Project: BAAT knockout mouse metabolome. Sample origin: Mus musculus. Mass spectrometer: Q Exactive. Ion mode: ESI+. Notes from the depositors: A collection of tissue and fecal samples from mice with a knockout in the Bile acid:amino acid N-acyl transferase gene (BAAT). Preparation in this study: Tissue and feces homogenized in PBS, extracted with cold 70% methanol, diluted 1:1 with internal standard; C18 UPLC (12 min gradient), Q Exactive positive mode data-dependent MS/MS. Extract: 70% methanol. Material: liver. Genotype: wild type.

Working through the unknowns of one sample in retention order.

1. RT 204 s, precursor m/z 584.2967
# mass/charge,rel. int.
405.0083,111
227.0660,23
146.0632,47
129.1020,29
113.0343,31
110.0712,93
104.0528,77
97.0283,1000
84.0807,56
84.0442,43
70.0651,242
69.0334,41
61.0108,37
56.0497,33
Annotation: By mass alone: 110.0712 C5H8N3+, 97.0283 C5H5O2+, 84.0807 C5H10N+, 70.0651 C4H8N+. No confident formula. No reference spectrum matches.

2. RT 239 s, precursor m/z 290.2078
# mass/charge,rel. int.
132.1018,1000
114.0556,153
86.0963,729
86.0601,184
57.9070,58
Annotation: By mass alone: 132.1018 C6H14NO2+, 86.0963 C5H12N+, 86.0601 C4H8NO+. No confident formula. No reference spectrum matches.

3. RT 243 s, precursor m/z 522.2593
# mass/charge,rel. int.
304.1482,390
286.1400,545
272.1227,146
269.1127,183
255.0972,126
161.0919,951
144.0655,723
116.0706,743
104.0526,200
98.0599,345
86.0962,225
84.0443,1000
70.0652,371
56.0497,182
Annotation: By mass alone: 161.0919 C6H13N2O3+, 144.0655 C6H10NO3+, 116.0706 C5H10NO2+, 98.0599 C5H8NO+, 86.0962 C5H12N+, 84.0443 C4H6NO+, 70.0652 C4H8N+, 56.0497 C3H6N+. Formula candidates: C29H36N3O6+ 0.43. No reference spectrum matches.

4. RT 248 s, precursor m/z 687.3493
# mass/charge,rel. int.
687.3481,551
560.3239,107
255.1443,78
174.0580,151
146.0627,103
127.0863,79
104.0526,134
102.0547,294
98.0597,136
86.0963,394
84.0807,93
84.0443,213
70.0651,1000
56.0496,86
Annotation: By mass alone: 127.0863 C6H11N2O+, 102.0547 C4H8NO2+, 98.0597 C5H8NO+, 86.0963 C5H12N+, 84.0807 C5H10N+, 84.0443 C4H6NO+, 70.0651 C4H8N+, 56.0496 C3H6N+. No confident formula. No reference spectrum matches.

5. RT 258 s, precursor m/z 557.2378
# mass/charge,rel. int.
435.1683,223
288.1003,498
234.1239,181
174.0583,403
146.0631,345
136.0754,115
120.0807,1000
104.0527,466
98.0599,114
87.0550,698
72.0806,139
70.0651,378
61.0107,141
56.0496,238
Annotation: Tentative composition C23H37N6O8S+. This ion alone may not settle the call.
Fragment ions: 56.0496 C3H6N+ | 61.0107 C2H5S+ | 70.0651 C4H8N+ | 72.0806 C4H10N+ | 87.0550 C3H7N2O+ | 98.0599 C5H8NO+ | 104.0527 C4H10NS+ | 120.0807 C8H10N+ | 136.0754 C8H10NO+ | 146.0631 C6H12NOS+ | 174.0583 C7H12NO2S+ | 234.1239 C12H16N3O2+ | 288.1003 C11H18N3O4S+ | 435.1683 C20H27N4O5S+ (loss of C3H10N2O3)

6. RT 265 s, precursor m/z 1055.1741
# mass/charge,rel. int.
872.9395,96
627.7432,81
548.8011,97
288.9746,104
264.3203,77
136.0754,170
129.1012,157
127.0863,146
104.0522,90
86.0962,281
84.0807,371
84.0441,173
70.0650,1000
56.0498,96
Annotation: By mass alone: 136.0754 C8H10NO+, 127.0863 C6H11N2O+, 86.0962 C5H12N+, 84.0807 C5H10N+, 84.0441 C4H6NO+, 70.0650 C4H8N+, 56.0498 C3H6N+. No confident formula. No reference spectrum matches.

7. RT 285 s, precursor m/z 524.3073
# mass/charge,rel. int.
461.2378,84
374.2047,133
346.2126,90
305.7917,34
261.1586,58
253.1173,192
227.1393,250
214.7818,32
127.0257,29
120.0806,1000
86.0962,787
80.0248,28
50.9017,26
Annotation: By mass alone: 120.0806 C8H10N+, 86.0962 C5H12N+. No confident formula. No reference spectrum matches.

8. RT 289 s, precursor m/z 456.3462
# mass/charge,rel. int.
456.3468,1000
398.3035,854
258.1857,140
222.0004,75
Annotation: Tentative composition C29H46NO3+.
Fragment ions: 258.1857 C17H24NO+ (loss of C12H22O2) | 398.3035 C26H40NO2+ (loss of C3H6O) | 456.3468 C29H46NO3+ precursor

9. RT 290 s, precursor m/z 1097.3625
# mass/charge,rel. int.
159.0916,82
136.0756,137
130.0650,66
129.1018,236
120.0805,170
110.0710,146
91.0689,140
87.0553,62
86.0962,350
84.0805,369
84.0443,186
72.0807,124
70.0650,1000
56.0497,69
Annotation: By mass alone: 159.0916 C10H11N2+, 136.0756 C8H10NO+, 130.0650 C9H8N+, 129.1018 C6H13N2O+, 120.0805 C8H10N+, 110.0710 C5H8N3+, 87.0553 C3H7N2O+, 86.0962 C5H12N+, 84.0805 C5H10N+, 84.0443 C4H6NO+, 72.0807 C4H10N+, 70.0650 C4H8N+, 56.0497 C3H6N+. No confident formula. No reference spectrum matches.

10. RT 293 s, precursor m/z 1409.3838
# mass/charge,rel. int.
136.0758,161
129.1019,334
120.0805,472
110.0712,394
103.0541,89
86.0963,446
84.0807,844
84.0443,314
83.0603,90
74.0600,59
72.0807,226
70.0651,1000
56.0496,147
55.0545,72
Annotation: By mass alone: 136.0758 C8H10NO+, 129.1019 C6H13N2O+, 120.0805 C8H10N+, 110.0712 C5H8N3+, 103.0541 C8H7+, 86.0963 C5H12N+, 84.0807 C5H10N+, 84.0443 C4H6NO+, 83.0603 C4H7N2+, 74.0600 C3H8NO+, 72.0807 C4H10N+, 70.0651 C4H8N+, 56.0496 C3H6N+, 55.0545 C4H7+. No confident formula. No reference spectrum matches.

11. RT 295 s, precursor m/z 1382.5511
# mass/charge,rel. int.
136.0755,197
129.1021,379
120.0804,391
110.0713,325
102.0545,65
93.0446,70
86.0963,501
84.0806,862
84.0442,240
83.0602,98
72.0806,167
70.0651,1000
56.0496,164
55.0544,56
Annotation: By mass alone: 136.0755 C8H10NO+, 129.1021 C6H13N2O+, 120.0804 C8H10N+, 110.0713 C5H8N3+, 102.0545 C4H8NO2+, 93.0446 C5H5N2+, 86.0963 C5H12N+, 84.0806 C5H10N+, 84.0442 C4H6NO+, 83.0602 C4H7N2+, 72.0806 C4H10N+, 70.0651 C4H8N+, 56.0496 C3H6N+, 55.0544 C4H7+. No confident formula. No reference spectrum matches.

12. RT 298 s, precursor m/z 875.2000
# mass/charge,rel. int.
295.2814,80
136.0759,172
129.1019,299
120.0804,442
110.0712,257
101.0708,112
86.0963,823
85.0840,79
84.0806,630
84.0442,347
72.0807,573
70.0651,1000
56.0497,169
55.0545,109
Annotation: By mass alone: 136.0759 C8H10NO+, 129.1019 C6H13N2O+, 120.0804 C8H10N+, 110.0712 C5H8N3+, 101.0708 C4H9N2O+, 86.0963 C5H12N+, 84.0806 C5H10N+, 84.0442 C4H6NO+, 72.0807 C4H10N+, 70.0651 C4H8N+, 56.0497 C3H6N+, 55.0545 C4H7+. No confident formula. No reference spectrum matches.

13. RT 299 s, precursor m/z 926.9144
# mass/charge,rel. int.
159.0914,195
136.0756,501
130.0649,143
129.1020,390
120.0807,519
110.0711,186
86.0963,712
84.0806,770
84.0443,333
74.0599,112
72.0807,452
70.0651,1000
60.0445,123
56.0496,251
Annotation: By mass alone: 159.0914 C10H11N2+, 136.0756 C8H10NO+, 130.0649 C9H8N+, 129.1020 C6H13N2O+, 120.0807 C8H10N+, 110.0711 C5H8N3+, 86.0963 C5H12N+, 84.0806 C5H10N+, 84.0443 C4H6NO+, 74.0599 C3H8NO+, 72.0807 C4H10N+, 70.0651 C4H8N+, 60.0445 C2H6NO+, 56.0496 C3H6N+. No confident formula. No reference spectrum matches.

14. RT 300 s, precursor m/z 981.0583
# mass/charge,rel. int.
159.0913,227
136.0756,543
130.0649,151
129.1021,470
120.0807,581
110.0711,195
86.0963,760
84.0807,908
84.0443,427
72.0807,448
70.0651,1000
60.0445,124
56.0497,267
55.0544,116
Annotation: By mass alone: 159.0913 C10H11N2+, 136.0756 C8H10NO+, 130.0649 C9H8N+, 129.1021 C6H13N2O+, 120.0807 C8H10N+, 110.0711 C5H8N3+, 86.0963 C5H12N+, 84.0807 C5H10N+, 84.0443 C4H6NO+, 72.0807 C4H10N+, 70.0651 C4H8N+, 60.0445 C2H6NO+, 56.0497 C3H6N+, 55.0544 C4H7+. No confident formula. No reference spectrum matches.

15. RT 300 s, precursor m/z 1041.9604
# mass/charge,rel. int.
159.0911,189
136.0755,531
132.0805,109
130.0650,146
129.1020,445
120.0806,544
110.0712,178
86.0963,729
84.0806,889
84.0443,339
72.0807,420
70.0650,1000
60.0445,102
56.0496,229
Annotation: By mass alone: 159.0911 C10H11N2+, 136.0755 C8H10NO+, 132.0805 C9H10N+, 130.0650 C9H8N+, 129.1020 C6H13N2O+, 120.0806 C8H10N+, 110.0712 C5H8N3+, 86.0963 C5H12N+, 84.0806 C5H10N+, 84.0443 C4H6NO+, 72.0807 C4H10N+, 70.0650 C4H8N+, 60.0445 C2H6NO+, 56.0496 C3H6N+. No confident formula. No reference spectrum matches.

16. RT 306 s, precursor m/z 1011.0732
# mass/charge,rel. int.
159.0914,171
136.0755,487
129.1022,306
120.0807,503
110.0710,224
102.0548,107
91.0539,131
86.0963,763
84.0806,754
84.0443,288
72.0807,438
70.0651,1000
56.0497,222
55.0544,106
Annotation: By mass alone: 159.0914 C10H11N2+, 136.0755 C8H10NO+, 129.1022 C6H13N2O+, 120.0807 C8H10N+, 110.0710 C5H8N3+, 102.0548 C4H8NO2+, 91.0539 C7H7+, 86.0963 C5H12N+, 84.0806 C5H10N+, 84.0443 C4H6NO+, 72.0807 C4H10N+, 70.0651 C4H8N+, 56.0497 C3H6N+, 55.0544 C4H7+. No confident formula. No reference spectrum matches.

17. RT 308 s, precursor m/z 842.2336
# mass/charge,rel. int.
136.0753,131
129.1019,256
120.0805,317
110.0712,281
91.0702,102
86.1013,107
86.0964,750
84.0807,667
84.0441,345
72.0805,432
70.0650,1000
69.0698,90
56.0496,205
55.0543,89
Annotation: By mass alone: 136.0753 C8H10NO+, 129.1019 C6H13N2O+, 120.0805 C8H10N+, 110.0712 C5H8N3+, 86.0964 C5H12N+, 84.0807 C5H10N+, 84.0441 C4H6NO+, 72.0805 C4H10N+, 70.0650 C4H8N+, 69.0698 C5H9+, 56.0496 C3H6N+, 55.0543 C4H7+. No confident formula. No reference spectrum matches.

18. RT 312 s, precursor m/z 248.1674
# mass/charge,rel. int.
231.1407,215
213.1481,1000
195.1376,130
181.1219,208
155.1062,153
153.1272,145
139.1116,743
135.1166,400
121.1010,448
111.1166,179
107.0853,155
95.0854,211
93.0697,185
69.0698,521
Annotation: Tentative composition C12H26NO2S+. This ion alone may not settle the call.
Fragment ions: 69.0698 C5H9+ (loss of C7H17NO2S) | 93.0697 C7H9+ (loss of C5H17NO2S) | 95.0854 C7H11+ (loss of C5H15NO2S) | 107.0853 C8H11+ (loss of C4H15NO2S) | 111.1166 C8H15+ (loss of C4H11NO2S) | 121.1010 C9H13+ (loss of C3H13NO2S) | 135.1166 C10H15+ (loss of C2H11NO2S) | 139.1116 C9H15O+ (loss of C3H11NOS) | 153.1272 C10H17O+ (loss of C2H9NOS) | 155.1062 C9H15O2+ (loss of C3H11NS) | 231.1407 C12H23O2S+ (loss of NH3)

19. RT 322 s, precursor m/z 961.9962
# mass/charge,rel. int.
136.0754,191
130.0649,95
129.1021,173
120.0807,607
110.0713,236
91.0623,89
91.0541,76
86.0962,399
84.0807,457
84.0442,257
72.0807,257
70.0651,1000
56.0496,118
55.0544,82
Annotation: By mass alone: 136.0754 C8H10NO+, 130.0649 C9H8N+, 129.1021 C6H13N2O+, 120.0807 C8H10N+, 110.0713 C5H8N3+, 91.0541 C7H7+, 86.0962 C5H12N+, 84.0807 C5H10N+, 84.0442 C4H6NO+, 72.0807 C4H10N+, 70.0651 C4H8N+, 56.0496 C3H6N+, 55.0544 C4H7+. No confident formula. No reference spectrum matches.

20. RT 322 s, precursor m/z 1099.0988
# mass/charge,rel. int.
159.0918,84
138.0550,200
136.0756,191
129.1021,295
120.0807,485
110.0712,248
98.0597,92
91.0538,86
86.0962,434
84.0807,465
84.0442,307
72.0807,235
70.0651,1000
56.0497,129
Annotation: By mass alone: 159.0918 C10H11N2+, 138.0550 C7H8NO2+, 136.0756 C8H10NO+, 129.1021 C6H13N2O+, 120.0807 C8H10N+, 110.0712 C5H8N3+, 98.0597 C5H8NO+, 91.0538 C7H7+, 86.0962 C5H12N+, 84.0807 C5H10N+, 84.0442 C4H6NO+, 72.0807 C4H10N+, 70.0651 C4H8N+, 56.0497 C3H6N+. No confident formula. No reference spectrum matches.

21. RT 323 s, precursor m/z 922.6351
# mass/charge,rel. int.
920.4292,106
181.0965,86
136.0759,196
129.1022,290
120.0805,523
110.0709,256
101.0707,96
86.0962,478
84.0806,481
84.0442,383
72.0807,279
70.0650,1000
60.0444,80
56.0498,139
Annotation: By mass alone: 136.0759 C8H10NO+, 129.1022 C6H13N2O+, 120.0805 C8H10N+, 110.0709 C5H8N3+, 101.0707 C4H9N2O+, 86.0962 C5H12N+, 84.0806 C5H10N+, 84.0442 C4H6NO+, 72.0807 C4H10N+, 70.0650 C4H8N+, 60.0444 C2H6NO+, 56.0498 C3H6N+. No confident formula. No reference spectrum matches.

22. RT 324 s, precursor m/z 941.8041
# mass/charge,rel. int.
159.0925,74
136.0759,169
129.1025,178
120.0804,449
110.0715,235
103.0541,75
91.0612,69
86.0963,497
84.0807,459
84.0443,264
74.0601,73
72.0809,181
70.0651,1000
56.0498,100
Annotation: By mass alone: 136.0759 C8H10NO+, 129.1025 C6H13N2O+, 120.0804 C8H10N+, 103.0541 C8H7+, 86.0963 C5H12N+, 84.0807 C5H10N+, 84.0443 C4H6NO+, 74.0601 C3H8NO+, 72.0809 C4H10N+, 70.0651 C4H8N+, 56.0498 C3H6N+. No confident formula. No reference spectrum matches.

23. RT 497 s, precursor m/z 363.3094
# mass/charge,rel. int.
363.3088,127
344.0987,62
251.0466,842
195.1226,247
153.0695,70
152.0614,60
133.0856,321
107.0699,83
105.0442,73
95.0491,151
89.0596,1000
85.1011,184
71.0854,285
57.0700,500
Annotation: [M+H]+ of C20H42O5; probably 3,6,9,12-Tetraoxatetracosan-1-ol, CCCCCCCCCCCCOCCOCCOCCOCCO or a near isomer. Class: Organooxygen compounds.
Ranked candidates for C20H42O5 [M+H]+: 3,6,9,12-Tetraoxatetracosan-1-ol, CCCCCCCCCCCCOCCOCCOCCOCCO, p=0.85 | something else, p=0.15
Fragment ions: 57.0700 C4H9+ | 71.0854 C5H11+ | 85.1011 C6H13+ | 95.0491 C6H7O+ | 107.0699 C4H11O3+ | 195.1226 C8H19O5+ (loss of C12H24) | 363.3088 C20H43O5+ precursor

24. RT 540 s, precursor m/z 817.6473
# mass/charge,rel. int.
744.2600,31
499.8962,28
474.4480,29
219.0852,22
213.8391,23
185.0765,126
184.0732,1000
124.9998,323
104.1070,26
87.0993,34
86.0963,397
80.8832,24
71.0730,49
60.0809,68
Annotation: Probably PC 38:1, C46H90NO8P, as [M+H]+. What was isolated is the M+1 isotope of that ion.
